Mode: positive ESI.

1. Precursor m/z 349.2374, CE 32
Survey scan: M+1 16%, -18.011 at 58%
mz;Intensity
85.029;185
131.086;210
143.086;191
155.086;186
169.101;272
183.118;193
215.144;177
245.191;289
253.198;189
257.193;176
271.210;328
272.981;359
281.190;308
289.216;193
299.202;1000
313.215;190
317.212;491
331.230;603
Tentatively Prostaglandin E2 methyl ester, CCCCCC(O)C=CC1C(O)CC(=O)C1CC=CCCCC(=O)OC or a related isomer (C21H34O5, [M+H-H2O]+). Eluted at 13.1 min.
Assigned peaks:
317.212 C20H29O3+ loss of CH4O
313.215 C21H29O2+ loss of 2 H2O
299.202 C20H27O2+ loss of CH6O2
289.216 C19H29O2+ loss of C2H4O2
281.190 C20H25O+ loss of CH8O3
245.191 C17H25O+
183.118 C14H15+
169.101 C13H13+
155.086 C12H11+
143.086 C11H11+
131.086 C10H11+
85.029 C4H5O2+
Candidates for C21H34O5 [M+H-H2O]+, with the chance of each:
Prostaglandin E2 methyl ester, CCCCCC(O)C=CC1C(O)CC(=O)C1CC=CCCCC(=O)OC, p=0.34
CCCCCC(O)C=CC1C(O)CC2OC(=CCCCC(=O)OC)CC21, p=0.04
none of these, p=0.62

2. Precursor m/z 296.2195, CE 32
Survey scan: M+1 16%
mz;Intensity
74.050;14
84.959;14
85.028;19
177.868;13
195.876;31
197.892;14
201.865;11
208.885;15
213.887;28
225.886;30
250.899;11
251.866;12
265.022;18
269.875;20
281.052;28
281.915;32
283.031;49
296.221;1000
Likely inorganic or metal-containing ion. Eluted at 13.2 min.

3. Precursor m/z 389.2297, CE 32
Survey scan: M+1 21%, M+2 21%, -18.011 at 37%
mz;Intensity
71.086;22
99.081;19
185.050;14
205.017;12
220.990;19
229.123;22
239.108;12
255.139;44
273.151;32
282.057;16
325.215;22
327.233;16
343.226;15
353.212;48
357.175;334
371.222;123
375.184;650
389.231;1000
Ion formula C21H34NaO5+; adduct and structure open. A better scan would help confirm this. Eluted at 13.1 min.

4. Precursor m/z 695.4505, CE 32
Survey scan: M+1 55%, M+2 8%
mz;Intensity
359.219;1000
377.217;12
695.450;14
Ion formula probably C40H64NaO8+. A better scan would help confirm this. Eluted at 13.1 min.
Assigned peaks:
695.450 C40H64NaO8+ precursor
359.219 C20H32NaO4+

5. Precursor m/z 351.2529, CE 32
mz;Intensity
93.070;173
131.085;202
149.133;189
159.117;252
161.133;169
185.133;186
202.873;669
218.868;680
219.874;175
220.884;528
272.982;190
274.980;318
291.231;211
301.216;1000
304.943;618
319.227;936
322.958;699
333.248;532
Ion formula C21H35O4+; adduct and structure open. The spectrum may be mixed. Eluted at 13.2 min.

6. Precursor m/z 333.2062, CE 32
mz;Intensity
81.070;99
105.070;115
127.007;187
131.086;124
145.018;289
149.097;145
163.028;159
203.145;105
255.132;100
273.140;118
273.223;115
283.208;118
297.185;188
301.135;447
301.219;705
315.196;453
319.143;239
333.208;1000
Ion formula C20H29O4+; adduct and structure open. A better scan would help confirm this. The spectrum may be mixed. Eluted at 13.1 min.

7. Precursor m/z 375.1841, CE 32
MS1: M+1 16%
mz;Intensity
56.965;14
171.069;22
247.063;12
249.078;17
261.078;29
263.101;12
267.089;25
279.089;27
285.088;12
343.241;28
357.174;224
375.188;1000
Likely metal adduct ion. A better scan would help confirm this. Eluted at 13.2 min.

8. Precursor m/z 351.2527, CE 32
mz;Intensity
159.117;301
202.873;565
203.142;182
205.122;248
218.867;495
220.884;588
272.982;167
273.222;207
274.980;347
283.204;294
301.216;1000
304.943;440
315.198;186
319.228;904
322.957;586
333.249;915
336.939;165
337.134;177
Ion formula probably C21H35O4+. A better scan would help confirm this. The spectrum may be mixed. Eluted at 13.1 min.

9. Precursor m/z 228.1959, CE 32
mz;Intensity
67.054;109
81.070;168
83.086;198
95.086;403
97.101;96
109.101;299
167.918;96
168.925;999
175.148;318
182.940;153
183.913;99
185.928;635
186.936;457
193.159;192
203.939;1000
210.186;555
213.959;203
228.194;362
Ion formula C13H26NO2+; adduct and structure open. Much of the strong signal is not assigned to this ion. The spectrum may be mixed. Eluted at 13.1 min.

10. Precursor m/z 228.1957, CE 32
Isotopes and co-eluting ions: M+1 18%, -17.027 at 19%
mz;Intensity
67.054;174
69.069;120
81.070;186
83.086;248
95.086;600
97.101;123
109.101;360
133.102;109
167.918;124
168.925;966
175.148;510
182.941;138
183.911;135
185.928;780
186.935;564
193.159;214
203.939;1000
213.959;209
Ion formula C13H26NO2+; adduct and structure open. Much of the strong signal is not assigned to this ion. Eluted at 13.2 min.

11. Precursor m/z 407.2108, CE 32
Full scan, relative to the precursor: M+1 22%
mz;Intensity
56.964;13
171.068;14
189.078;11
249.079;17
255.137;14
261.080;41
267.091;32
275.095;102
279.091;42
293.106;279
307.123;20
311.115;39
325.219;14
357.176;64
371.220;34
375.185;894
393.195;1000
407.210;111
Likely metal adduct ion. Eluted at 13.1 min.

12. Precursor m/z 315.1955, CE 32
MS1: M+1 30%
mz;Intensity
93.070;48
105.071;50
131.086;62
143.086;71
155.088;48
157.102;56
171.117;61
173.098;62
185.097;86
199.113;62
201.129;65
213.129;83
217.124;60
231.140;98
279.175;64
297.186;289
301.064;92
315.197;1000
Ion formula C20H27O3+; adduct and structure open. A better scan would help confirm this. Eluted at 13.2 min.
Assigned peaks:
315.197 C20H27O3+ precursor
297.186 C20H25O2+ loss of H2O
279.175 C20H23O+ loss of 2 H2O
171.117 C13H15+
157.102 C12H13+
143.086 C11H11+
131.086 C10H11+
105.071 C8H9+
93.070 C7H9+
Candidates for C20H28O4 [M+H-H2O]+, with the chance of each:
CCCCCC(=O)C=CC1C=CC(=O)C1CC=CCCCC(=O)O, p=0.41
none of these, p=0.59

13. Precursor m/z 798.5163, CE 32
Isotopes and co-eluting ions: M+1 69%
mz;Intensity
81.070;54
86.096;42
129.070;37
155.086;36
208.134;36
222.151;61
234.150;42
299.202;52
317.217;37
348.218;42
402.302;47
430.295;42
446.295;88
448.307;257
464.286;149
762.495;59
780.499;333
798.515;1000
Mass differences fit 2 H2O to 762.495. By mass alone: 155.086 C12H11+, 129.070 C10H9+, 86.096 C5H12N+, 81.070 C6H9+. No confident formula. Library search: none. Eluted at 13.1 min.

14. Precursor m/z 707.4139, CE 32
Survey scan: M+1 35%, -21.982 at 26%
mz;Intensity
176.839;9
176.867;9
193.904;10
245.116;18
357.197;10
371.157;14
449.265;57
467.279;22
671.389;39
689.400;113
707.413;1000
Formula candidates: C37H59N2O11+ (73% of fragment height). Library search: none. Eluted at 13.2 min.

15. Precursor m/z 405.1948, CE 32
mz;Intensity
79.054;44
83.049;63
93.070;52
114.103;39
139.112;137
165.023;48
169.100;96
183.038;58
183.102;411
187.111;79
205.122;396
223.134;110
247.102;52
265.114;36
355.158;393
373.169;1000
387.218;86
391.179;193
Mass differences fit CH4O to 373.169. By mass alone: 139.112 C9H15O+, 93.070 C7H9+, 83.049 C5H7O+. Formula candidates: C19H33O7S+ (76% of fragment height). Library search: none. The spectrum may be mixed. Eluted at 13.2 min.

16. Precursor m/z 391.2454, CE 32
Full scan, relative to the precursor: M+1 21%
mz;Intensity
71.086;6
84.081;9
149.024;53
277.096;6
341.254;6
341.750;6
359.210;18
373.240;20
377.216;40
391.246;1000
By mass alone: 84.081 C5H10N+, 71.086 C5H11+. Often a marker: 84.081 (lysine or pipecolate immonium); isomers are possible. No confident formula. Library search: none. Eluted at 13.2 min.

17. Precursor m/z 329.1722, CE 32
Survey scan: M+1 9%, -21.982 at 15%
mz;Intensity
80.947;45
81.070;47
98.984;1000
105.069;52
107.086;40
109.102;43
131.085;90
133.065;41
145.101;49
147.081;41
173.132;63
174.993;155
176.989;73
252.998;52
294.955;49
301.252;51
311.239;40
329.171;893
By mass alone: 173.132 C13H17+, 131.085 C10H11+. Formula candidates: C13H30O7P+ (57% of fragment height). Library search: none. Eluted at 13.2 min.

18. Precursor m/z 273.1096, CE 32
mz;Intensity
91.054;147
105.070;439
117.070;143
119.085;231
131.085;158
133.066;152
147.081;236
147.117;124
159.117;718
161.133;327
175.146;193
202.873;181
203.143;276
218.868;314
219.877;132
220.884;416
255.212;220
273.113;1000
Tentatively Dipropyl phthalate, CCCOC(=O)c1ccccc1C(=O)OCCC or a related isomer (C14H18O4, [M+Na]+). Class: Benzene and substituted derivatives. Another ion of the same compound would help confirm this. The spectrum may be mixed. Eluted at 13.2 min.
Assigned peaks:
273.113 C14H18NaO4+ precursor
161.133 C12H17+
159.117 C12H15+
147.117 C11H15+
147.081 C10H11O+
133.066 C9H9O+
131.085 C10H11+
119.085 C9H11+
117.070 C9H9+
105.070 C8H9+
91.054 C7H7+

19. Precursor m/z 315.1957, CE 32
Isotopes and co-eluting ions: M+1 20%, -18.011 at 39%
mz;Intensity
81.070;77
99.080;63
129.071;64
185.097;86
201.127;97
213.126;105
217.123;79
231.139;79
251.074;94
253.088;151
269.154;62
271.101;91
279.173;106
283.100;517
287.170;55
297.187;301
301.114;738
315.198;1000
Ion formula probably C20H27O3+. Possibly formed in the source. Eluted at 13.1 min.

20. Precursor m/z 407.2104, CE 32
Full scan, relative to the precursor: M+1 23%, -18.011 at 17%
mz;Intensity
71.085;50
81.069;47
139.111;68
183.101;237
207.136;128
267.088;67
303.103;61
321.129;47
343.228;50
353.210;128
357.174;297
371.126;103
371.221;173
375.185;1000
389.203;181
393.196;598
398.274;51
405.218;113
Mass differences fit CH4O to 375.185. By mass alone: 71.085 C5H11+. No confident formula. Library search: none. Eluted at 13.2 min.

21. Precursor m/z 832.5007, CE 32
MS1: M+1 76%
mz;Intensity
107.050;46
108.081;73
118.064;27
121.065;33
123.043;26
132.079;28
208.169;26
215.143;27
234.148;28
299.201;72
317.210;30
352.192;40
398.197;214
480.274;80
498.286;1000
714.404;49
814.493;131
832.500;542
Mass differences fit H2O to 814.493. By mass alone: 108.081 C7H10N+. No confident formula. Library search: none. Eluted at 13.1 min.

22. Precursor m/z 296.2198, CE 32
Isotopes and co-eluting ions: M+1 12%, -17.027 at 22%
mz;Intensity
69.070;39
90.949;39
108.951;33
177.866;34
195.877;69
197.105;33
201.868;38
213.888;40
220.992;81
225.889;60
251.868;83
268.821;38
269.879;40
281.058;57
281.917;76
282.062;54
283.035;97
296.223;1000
Likely inorganic or metal-containing ion. Eluted at 13.1 min.

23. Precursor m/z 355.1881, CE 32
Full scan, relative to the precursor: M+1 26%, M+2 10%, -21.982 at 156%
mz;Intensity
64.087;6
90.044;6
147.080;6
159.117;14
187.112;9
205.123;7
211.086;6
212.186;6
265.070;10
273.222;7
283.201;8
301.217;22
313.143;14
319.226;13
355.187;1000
Ion formula probably C20H28NaO4+. A better scan would help confirm this. Eluted at 13.1 min.

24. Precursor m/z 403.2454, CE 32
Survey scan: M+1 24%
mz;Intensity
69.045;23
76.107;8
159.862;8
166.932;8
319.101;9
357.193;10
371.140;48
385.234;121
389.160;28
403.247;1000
Likely formula C22H36O5 ([M+Na]+, ion C22H36NaO5+). Class: Fatty Acyls. A better scan would help confirm this. Eluted at 13.0 min.
Assigned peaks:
403.247 C22H36NaO5+ precursor
385.234 C22H34NaO4+ loss of H2O
Candidates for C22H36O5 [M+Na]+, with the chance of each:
Limaprost, CCCCC(C)CC(O)C=CC1C(O)CC(=O)C1CCCCC=CC(=O)O, p=0.30
16,16-dimethyl Prostaglandin E2, CCCCC(C)(C)C(O)C=CC1C(O)CC(=O)C1CC=CCCCC(=O)O, p=0.11
1a,1b-dihomo-PGE2 (LMFA03010155), CCCCCC(O)C=CC1C(O)CC(=O)C1CC=CCCCCCC(=O)O, p=0.08
20-ethyl Prostaglandin E2, CCCCCCCC(O)C=CC1C(O)CC(=O)C1CC=CCCCC(=O)O, p=0.03
none of these, p=0.48

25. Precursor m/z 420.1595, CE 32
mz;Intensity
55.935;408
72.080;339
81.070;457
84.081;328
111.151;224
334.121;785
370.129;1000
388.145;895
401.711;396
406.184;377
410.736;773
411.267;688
Likely iron adduct ion: FeC18H35NO4Cl+. A better scan would help confirm this. The spectrum may be mixed. Eluted at 13.1 min.

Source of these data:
Sample origin: Homo sapiens
MS platform: Thermo Q Exactive HF-X Orbitrap
Material: seminal plasma
Birth outcome: Live birth
Clinical group: low semen quality
Run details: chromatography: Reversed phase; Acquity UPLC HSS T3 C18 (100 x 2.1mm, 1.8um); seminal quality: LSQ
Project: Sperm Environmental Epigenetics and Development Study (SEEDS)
